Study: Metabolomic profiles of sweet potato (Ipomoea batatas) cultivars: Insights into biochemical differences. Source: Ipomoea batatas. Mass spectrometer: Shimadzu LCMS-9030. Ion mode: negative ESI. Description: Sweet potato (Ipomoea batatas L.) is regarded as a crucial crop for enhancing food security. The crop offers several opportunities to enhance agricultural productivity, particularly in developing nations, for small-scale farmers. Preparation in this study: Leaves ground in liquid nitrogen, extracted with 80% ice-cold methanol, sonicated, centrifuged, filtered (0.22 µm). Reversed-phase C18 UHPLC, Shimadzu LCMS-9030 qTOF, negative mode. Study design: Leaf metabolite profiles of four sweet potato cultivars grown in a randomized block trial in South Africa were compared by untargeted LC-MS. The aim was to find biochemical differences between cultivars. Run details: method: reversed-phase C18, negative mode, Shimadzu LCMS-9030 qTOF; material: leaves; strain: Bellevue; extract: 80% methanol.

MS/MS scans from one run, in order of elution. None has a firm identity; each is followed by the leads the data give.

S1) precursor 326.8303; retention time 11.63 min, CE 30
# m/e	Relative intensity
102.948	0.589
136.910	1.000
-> Likely inorganic or metal-containing ion. This scan alone may not settle the call. (p = 0.77)

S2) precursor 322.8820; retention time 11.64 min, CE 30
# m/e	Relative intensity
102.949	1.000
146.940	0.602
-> Likely inorganic or metal-containing ion. (p = 0.80)

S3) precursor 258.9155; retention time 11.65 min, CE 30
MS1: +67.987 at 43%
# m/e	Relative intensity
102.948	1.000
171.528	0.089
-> Likely inorganic or metal-containing ion. This scan alone may not settle the call. (p = 0.78)

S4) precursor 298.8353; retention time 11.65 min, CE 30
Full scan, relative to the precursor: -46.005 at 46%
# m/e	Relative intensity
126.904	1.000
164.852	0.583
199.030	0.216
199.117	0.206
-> Likely inorganic or metal-containing ion. This scan alone may not settle the call. (p = 0.78)

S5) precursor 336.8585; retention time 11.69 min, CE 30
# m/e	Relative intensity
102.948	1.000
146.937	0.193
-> Likely inorganic or metal-containing ion. (p = 0.80)

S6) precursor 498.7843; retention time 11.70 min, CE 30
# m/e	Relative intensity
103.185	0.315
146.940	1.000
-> Likely inorganic or metal-containing ion. This scan alone may not settle the call. (p = 0.78)

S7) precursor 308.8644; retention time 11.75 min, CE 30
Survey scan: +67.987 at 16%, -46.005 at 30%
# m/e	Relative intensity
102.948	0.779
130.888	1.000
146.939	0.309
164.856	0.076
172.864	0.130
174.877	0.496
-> Likely inorganic or metal-containing ion. (p = 0.80)

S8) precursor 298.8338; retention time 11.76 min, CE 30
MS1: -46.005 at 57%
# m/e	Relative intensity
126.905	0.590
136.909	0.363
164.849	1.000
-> Likely inorganic or metal-containing ion. (p = 0.80)

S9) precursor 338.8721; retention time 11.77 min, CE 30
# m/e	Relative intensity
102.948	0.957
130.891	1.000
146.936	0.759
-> Likely inorganic or metal-containing ion. (p = 0.80)

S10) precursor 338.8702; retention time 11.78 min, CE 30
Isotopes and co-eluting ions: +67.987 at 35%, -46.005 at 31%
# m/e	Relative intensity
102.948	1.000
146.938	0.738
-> Likely inorganic or metal-containing ion. This scan alone may not settle the call. (p = 0.78)

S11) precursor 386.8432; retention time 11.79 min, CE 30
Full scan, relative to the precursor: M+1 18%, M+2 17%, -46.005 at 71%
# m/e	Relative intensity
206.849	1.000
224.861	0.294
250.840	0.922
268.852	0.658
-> Likely inorganic or metal-containing ion. (p = 0.80)

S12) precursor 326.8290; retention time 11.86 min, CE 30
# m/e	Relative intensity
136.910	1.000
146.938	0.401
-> Likely inorganic or metal-containing ion. This scan alone may not settle the call. (p = 0.78)

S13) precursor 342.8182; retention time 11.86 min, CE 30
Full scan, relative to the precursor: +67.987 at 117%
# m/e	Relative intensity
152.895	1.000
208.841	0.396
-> Likely inorganic or metal-containing ion. This scan alone may not settle the call. (p = 0.78)

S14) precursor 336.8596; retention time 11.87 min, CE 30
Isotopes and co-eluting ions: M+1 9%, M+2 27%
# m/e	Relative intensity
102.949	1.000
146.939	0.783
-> Likely inorganic or metal-containing ion. (p = 0.80)

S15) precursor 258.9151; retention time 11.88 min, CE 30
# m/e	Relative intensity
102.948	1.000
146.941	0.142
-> Likely inorganic or metal-containing ion. (p = 0.80)

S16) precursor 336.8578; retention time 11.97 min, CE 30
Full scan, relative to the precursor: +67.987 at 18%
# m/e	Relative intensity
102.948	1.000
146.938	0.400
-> Likely inorganic or metal-containing ion. (p = 0.80)

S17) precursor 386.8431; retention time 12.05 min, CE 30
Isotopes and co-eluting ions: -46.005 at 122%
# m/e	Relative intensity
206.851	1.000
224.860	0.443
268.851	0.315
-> Likely inorganic or metal-containing ion. (p = 0.80)

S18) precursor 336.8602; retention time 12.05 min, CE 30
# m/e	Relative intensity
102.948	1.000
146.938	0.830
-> Likely inorganic or metal-containing ion. (p = 0.80)

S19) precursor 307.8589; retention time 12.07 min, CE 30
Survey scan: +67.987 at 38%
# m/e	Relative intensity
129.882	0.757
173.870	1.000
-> Likely inorganic or metal-containing ion. This scan alone may not settle the call. (p = 0.78)

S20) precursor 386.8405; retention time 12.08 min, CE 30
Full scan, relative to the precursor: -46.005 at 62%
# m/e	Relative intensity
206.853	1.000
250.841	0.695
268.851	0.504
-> Likely inorganic or metal-containing ion. (p = 0.80)

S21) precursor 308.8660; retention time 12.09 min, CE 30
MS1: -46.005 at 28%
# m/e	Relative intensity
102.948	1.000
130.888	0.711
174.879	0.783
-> Likely inorganic or metal-containing ion. (p = 0.80)

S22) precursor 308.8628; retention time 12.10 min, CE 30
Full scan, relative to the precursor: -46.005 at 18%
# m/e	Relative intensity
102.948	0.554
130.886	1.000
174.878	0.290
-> Likely inorganic or metal-containing ion. (p = 0.80)

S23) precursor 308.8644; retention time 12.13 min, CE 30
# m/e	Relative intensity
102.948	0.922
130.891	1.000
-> Likely inorganic or metal-containing ion. This scan alone may not settle the call. (p = 0.78)
